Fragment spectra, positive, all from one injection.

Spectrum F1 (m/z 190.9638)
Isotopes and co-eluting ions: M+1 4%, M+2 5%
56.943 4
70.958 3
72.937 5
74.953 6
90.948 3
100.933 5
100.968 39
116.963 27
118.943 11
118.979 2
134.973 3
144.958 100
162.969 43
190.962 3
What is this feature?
Reads as inorganic or metal-containing ion. Observed at 69 s. Energy setting: 32.

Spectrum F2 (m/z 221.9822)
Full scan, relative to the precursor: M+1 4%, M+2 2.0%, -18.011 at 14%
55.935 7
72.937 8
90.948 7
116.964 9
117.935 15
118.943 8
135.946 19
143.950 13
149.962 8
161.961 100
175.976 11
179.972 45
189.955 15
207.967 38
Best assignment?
Reads as inorganic or metal-containing ion. Observed at 69 s. Energy setting: 32.

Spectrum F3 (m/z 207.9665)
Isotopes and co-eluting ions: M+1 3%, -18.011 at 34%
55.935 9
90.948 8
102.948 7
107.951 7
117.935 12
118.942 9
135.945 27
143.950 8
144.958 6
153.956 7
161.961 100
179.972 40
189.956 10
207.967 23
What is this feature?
Reads as inorganic or metal-containing ion. Observed at 69 s. Energy setting: 32.

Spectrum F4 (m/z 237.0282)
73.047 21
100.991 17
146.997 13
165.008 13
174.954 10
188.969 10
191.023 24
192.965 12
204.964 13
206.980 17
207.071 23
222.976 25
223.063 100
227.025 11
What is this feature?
Likely calcium adduct ion: CaC7H12NO4Na+. The spectrum may be mixed. Observed at 69 s. Energy setting: 32.

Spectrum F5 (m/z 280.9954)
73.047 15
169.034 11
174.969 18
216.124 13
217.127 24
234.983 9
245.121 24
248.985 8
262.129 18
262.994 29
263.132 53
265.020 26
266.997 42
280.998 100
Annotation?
No annotation. The spectrum may be mixed. Observed at 69 s. Energy setting: 32.

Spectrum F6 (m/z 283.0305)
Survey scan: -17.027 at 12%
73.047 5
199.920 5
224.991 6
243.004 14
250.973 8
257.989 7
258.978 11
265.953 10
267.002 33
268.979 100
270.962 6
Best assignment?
Reads as inorganic or metal-containing ion. Observed at 70 s. Energy setting: 32.

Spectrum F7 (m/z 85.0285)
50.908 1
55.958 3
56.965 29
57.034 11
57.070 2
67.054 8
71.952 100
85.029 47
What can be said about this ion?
Ion formula probably C4H5O2+. This scan alone may not settle the call. The spectrum may be mixed. Observed at 70 s. Energy setting: 32.

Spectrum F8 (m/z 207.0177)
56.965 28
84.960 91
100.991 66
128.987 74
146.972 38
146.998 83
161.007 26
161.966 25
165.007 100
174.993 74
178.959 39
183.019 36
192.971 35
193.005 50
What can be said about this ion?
Likely calcium adduct ion: CaC6H10NO3Na+. The spectrum may be mixed. Observed at 70 s. Energy setting: 32.

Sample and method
Organism: Homo sapiens
MS platform: Thermo Q Exactive HF-X Orbitrap
Run type: standard
Material: NIST SRM 1950 blood plasma
Run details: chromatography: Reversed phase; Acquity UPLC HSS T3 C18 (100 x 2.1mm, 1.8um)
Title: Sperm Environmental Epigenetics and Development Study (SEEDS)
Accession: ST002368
